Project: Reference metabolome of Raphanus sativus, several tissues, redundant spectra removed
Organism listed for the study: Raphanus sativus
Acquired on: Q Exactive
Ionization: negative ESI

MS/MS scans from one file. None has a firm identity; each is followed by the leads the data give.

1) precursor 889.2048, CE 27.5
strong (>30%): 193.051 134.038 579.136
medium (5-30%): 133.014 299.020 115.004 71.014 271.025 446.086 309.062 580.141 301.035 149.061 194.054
Small ions: 115.004 C4H3O4-, 71.014 C3H3O2-.

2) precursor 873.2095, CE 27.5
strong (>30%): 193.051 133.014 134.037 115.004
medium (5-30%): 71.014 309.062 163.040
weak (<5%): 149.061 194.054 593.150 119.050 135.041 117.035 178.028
Small ions: 115.004 C4H3O4-, 71.014 C3H3O2-.

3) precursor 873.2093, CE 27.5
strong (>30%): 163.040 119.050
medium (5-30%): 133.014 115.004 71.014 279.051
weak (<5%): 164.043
C40H41O22-; most likely C40H42O22 as [M-H]-. No structure assigned.
Peak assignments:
  m/z 71.014 C3H3O2-
  m/z 115.004 C4H3O4-
  m/z 119.050 C8H7O-
  m/z 133.014 C4H5O5-
  m/z 163.040 C9H7O3-
  m/z 279.051 C13H11O7-

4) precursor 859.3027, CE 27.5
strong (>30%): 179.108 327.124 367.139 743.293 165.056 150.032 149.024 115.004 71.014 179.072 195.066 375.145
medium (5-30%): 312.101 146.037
Small ions: 149.024 C8H5O3-, 115.004 C4H3O4-, 71.014 C3H3O2-.

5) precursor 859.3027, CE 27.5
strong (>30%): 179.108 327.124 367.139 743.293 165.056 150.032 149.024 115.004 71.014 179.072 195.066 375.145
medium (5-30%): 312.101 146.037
Small ions: 149.024 C8H5O3-, 115.004 C4H3O4-, 71.014 C3H3O2-.

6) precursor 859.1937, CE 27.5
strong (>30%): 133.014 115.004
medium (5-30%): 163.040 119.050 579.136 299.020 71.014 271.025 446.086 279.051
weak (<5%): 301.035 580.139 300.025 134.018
Small ions: 115.004 C4H3O4-, 71.014 C3H3O2-.

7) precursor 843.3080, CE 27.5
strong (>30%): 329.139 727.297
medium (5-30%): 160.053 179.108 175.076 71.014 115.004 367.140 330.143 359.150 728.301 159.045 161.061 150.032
Best ion formula, uncertain: C42H51O18-.
Peak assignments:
  m/z 71.014 C3H3O2-
  m/z 115.004 C4H3O4-
  m/z 159.045 C10H7O2-
  m/z 160.053 C10H8O2-•
  m/z 161.061 C10H9O2-
  m/z 175.076 C11H11O2-
  m/z 179.108 C11H15O2-
  m/z 329.139 C19H21O5-
  m/z 359.150 C20H23O6-
  m/z 367.140 C18H23O8-
  m/z 727.297 C38H47O14- loss of C4H4O4

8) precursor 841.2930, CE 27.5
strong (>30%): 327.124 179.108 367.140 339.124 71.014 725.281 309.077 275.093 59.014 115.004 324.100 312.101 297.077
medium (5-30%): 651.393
Small ions: 115.004 C4H3O4-, 71.014 C3H3O2-, 59.014 C2H3O2-.
